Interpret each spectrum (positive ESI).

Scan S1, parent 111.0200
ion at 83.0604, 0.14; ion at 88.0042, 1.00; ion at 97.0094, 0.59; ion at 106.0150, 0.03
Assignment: Best ion formula, uncertain: C2H8O3P+. This scan alone may not settle the call. Some main peaks are unassigned, so the spectrum may be mixed. RT = 7.5 min

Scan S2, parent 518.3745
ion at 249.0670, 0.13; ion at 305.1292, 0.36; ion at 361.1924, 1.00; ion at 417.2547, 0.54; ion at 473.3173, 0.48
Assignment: Candidate ion formulas, none certain: C31H53NO3P+ 0.24. Neutral losses: C2H7N to 473.3173. RT = 7.3 min

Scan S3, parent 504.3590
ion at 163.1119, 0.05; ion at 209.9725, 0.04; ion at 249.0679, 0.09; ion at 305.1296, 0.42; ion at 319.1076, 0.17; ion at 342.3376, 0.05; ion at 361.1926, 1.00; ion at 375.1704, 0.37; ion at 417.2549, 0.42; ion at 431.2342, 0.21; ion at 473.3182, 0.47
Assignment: Best ion formula, uncertain: C30H51NO3P+. Another ion of the same compound would help confirm this. Confidence 0.69. RT = 7.3 min.
Peak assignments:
- 473.3182 C29H46O3P+ (CH5N lost)
- 417.2549 C25H38O3P+ (C5H13N lost)
- 361.1926 C21H30O3P+
- 305.1296 C17H22O3P+
- 249.0679 C13H14O3P+

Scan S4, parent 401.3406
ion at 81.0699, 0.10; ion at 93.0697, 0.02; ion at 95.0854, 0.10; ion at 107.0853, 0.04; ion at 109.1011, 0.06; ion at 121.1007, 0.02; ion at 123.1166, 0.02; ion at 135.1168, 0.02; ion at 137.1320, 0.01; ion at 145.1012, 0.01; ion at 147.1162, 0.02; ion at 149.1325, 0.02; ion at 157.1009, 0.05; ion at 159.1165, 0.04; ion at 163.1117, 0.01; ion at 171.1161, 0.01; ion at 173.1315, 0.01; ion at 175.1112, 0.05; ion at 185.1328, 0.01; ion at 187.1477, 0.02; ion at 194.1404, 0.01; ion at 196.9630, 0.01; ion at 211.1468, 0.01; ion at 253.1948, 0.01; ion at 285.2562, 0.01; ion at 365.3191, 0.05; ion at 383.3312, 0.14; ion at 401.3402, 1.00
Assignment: Likely 7-Oxocholesterol, CC(C)CCCC(C)C1CCC2C3C(=O)C=C4CC(O)CCC4(C)C3CCC12C or a close isomer (C27H44O2, [M+H]+). Class: Steroids and steroid derivatives. Confidence 0.75. RT = 7.1 min.
Chance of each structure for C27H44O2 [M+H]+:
- 7-Oxocholesterol, CC(C)CCCC(C)C1CCC2C3C(=O)C=C4CC(O)CCC4(C)C3CCC12C, p=45%
- CC(C)CCCC(C)C1CCC2C3C(=O)C4OC45CCCCC5(C)C3CCC12C, p=6%
- 7-Dehydrocholesterol 5,6-oxide, CC(C)CCCC(C)C1CCC2C3=CC4OC45CC(O)CCC5(C)C3CCC21C, p=4%
- none of these, p=45%
Peak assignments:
- 401.3402 C27H45O2+ (precursor)
- 383.3312 C27H43O+ (H2O lost)
- 365.3191 C27H41+ (2 H2O lost)
- 285.2562 C21H33+
- 187.1477 C14H19+
- 185.1328 C14H17+
- 175.1112 C12H15O+
- 173.1315 C13H17+
- 171.1161 C13H15+
- 163.1117 C11H15O+
- 159.1165 C12H15+
- 157.1009 C12H13+
- 149.1325 C11H17+
- 147.1162 C11H15+
- 145.1012 C11H13+
- 137.1320 C10H17+
- 135.1168 C10H15+
- 123.1166 C9H15+
- 121.1007 C9H13+
- 109.1011 C8H13+
- 107.0853 C8H11+
- 95.0854 C7H11+
- 93.0697 C7H9+
- 81.0699 C6H9+

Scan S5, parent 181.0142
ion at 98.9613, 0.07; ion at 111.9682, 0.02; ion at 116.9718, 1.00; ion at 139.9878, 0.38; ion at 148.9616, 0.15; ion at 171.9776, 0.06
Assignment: Reads as inorganic or metal-containing ion. Confidence 0.80. RT = 7.7 min

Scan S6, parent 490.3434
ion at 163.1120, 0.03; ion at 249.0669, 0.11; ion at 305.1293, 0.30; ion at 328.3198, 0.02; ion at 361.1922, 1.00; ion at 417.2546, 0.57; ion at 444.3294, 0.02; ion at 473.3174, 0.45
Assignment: Best ion formula, uncertain: C29H49NO3P+. Confidence 0.78. RT = 7.3 min.
Chance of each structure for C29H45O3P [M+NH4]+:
- bis(2,4-ditert-butylphenyl) methyl phosphite, COP(Oc1ccc(C(C)(C)C)cc1C(C)(C)C)Oc1ccc(C(C)(C)C)cc1C(C)(C)C, p=30%
- CC(C)(C)c1ccc(OP(C)(=O)Oc2ccc(C(C)(C)C)cc2C(C)(C)C)c(C(C)(C)C)c1, p=11%
- none of these, p=59%
Peak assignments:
- 473.3174 C29H46O3P+ (NH3 lost)
- 417.2546 C25H38O3P+ (C4H11N lost)
- 361.1922 C21H30O3P+
- 305.1293 C17H22O3P+
- 249.0669 C13H14O3P+

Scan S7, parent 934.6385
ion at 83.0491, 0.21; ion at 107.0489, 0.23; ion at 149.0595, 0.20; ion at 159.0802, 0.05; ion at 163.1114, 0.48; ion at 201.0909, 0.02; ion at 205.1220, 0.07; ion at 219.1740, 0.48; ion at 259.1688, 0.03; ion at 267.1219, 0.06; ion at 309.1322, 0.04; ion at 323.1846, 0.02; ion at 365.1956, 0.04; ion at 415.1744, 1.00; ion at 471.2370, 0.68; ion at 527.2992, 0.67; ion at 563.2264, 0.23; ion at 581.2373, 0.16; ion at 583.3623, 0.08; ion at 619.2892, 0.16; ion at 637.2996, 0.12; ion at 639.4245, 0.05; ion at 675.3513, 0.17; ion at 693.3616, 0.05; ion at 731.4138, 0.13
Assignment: [M+NH4]+ of C56H84O10, probably CC(C)(C)c1cc(CCC(=O)OCC(CO)(COC(=O)CCc2cc(C(C)(C)C)c(O)c(C(C)(C)C)c2)COC(=O)CCc2cc(C(C)(C)C)c(O)c(C(C)(C)C)c2)cc(C(C)(C)C)c1O. Confidence 0.75. RT = 7.5 min.
Chance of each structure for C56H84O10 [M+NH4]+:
- CC(C)(C)c1cc(CCC(=O)OCC(CO)(COC(=O)CCc2cc(C(C)(C)C)c(O)c(C(C)(C)C)c2)COC(=O)CCc2cc(C(C)(C)C)c(O)c(C(C)(C)C)c2)cc(C(C)(C)C)c1O, p=75%
- none of these, p=25%
Peak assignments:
- 693.3616 C40H53O10+
- 639.4245 C39H59O7+
- 637.2996 C36H45O10+
- 583.3623 C35H51O7+
- 581.2373 C32H37O10+
- 527.2992 C31H43O7+
- 471.2370 C27H35O7+
- 415.1744 C23H27O7+
- 365.1956 C20H29O6+
- 309.1322 C16H21O6+
- 267.1219 C14H19O5+
- 219.1740 C15H23O+ from *Cc1cc(C(C)(C)C)c(O)c(C(C)(C)C)c1
- 205.1220 C13H17O2+
- 163.1114 C11H15O+
- 159.0802 C11H11O+
- 149.0595 C9H9O2+
- 107.0489 C7H7O+ hydroxybenzyl
- 83.0491 C5H7O+

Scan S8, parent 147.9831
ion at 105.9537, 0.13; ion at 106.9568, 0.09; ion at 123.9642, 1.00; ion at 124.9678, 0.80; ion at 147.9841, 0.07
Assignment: Reads as inorganic or metal-containing ion. Confidence 0.80. RT = 7.1 min

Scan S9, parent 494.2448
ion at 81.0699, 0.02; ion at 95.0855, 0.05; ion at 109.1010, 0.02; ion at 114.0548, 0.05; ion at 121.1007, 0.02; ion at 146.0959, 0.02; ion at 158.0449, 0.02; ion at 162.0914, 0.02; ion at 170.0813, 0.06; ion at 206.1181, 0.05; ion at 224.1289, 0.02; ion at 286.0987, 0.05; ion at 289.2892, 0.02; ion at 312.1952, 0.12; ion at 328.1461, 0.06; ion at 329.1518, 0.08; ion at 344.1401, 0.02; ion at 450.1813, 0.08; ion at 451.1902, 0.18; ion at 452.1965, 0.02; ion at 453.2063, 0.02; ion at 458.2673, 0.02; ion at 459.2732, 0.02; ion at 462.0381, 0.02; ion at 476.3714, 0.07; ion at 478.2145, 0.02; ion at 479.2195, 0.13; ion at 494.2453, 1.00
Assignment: Candidate ion formulas, none certain: C29H37NO4P+ 0.75. If right, neutral C29H36NO4P, [M+H]+. Under C29H37NO4P+: peaks explained: 478.2145 C28H33NO4P+, 450.1813 C26H29NO4P+, 344.1401 C19H23NO3P+, 162.0914 C10H12NO+, 146.0959 C10H12N+, 121.1007 C9H13+, 109.1010 C8H13+, 95.0855 C7H11+, 81.0699 C6H9+. RT = 7.2 min

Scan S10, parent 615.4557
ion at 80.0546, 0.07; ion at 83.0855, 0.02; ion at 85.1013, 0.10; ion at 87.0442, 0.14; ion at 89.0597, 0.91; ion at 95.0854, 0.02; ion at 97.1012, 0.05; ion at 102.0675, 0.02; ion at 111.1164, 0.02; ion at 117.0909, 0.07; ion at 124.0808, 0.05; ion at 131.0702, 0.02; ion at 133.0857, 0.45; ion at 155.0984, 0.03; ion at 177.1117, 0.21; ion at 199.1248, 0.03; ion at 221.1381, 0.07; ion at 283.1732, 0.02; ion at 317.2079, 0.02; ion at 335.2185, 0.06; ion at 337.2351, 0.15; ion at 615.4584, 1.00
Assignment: Best ion formula, uncertain: C36H64NaO6+. This scan alone may not settle the call. Confidence 0.79. RT = 7.2 min.
Peak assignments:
- 615.4584 C36H64NaO6+ (precursor)
- 337.2351 C18H34NaO4+
- 335.2185 C18H32NaO4+
- 117.0909 C6H13O2+
- 97.1012 C7H13+
- 87.0442 C4H7O2+
- 85.1013 C6H13+

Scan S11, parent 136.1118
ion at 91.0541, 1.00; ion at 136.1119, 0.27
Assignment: Ion formula C9H14N+; adduct and structure open. This scan alone may not settle the call. Confidence 0.98. RT = 7.1 min.
Peak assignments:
- 136.1119 C9H14N+ (precursor)
- 91.0541 C7H7+ (C2H7N lost)

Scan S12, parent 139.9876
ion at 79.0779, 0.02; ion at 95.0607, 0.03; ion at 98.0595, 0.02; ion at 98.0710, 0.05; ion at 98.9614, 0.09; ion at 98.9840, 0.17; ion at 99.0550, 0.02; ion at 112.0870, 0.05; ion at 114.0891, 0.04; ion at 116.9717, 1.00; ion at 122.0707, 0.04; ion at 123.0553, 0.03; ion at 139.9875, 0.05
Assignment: Reads as inorganic or metal-containing ion. This scan alone may not settle the call. Confidence 0.78. RT = 7.1 min

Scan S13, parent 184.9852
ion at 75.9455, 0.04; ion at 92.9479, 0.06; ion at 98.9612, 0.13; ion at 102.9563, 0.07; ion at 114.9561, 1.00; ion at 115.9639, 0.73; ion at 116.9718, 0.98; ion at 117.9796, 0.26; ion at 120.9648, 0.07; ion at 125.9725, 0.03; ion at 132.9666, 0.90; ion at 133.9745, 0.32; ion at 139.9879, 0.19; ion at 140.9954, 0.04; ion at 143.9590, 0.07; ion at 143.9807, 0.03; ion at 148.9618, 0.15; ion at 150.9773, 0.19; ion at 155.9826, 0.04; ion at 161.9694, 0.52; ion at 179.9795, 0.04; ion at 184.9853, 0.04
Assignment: Reads as inorganic or metal-containing ion. Confidence 0.80. RT = 7.7 min

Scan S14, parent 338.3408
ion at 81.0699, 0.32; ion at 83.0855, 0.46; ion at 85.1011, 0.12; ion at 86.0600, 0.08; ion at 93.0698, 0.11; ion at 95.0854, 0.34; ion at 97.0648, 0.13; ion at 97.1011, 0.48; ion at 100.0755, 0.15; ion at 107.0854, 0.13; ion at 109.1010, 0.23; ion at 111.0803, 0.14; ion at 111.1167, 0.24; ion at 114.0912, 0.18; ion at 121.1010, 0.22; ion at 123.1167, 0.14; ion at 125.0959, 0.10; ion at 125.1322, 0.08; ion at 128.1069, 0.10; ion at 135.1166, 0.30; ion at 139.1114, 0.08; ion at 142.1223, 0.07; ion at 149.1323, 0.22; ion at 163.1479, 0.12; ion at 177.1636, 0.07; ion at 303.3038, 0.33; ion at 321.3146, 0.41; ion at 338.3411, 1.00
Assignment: Likely formula C22H43NO ([M+H]+, ion C22H44NO+). Class: Fatty Acyls. Confidence 0.98. RT = 7.3 min.
Peak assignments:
- 338.3411 C22H44NO+ (precursor)
- 321.3146 C22H41O+ (NH3 lost)
- 303.3038 C22H39+ (H2O + NH3 lost)
- 177.1636 C13H21+
- 163.1479 C12H19+
- 149.1323 C11H17+
- 142.1223 C8H16NO+
- 139.1114 C9H15O+
- 135.1166 C10H15+
- 128.1069 C7H14NO+
- 125.1322 C9H17+
- 125.0959 C8H13O+
- 123.1167 C9H15+
- 121.1010 C9H13+
- 114.0912 C6H12NO+
- 111.1167 C8H15+
- 111.0803 C7H11O+
- 109.1010 C8H13+
- 107.0854 C8H11+
- 100.0755 C5H10NO+
- 97.1011 C7H13+
- 97.0648 C6H9O+
- 95.0854 C7H11+
- 93.0698 C7H9+
- 86.0600 C4H8NO+
- 85.1011 C6H13+
- 83.0855 C6H11+
- 81.0699 C6H9+

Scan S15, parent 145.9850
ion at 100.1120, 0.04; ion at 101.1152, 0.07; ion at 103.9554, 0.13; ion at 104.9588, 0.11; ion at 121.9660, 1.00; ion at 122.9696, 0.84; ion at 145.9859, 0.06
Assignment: Reads as inorganic or metal-containing ion. Confidence 0.80. RT = 7.4 min

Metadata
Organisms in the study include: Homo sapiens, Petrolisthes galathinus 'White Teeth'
Mass spectrometer: Q Exactive
Study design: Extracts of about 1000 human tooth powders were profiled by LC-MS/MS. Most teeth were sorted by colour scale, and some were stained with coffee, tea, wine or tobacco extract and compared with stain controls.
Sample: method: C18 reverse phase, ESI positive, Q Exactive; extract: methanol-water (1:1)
Title: phase2 1000 teeth
Keywords: Teeth, Stains
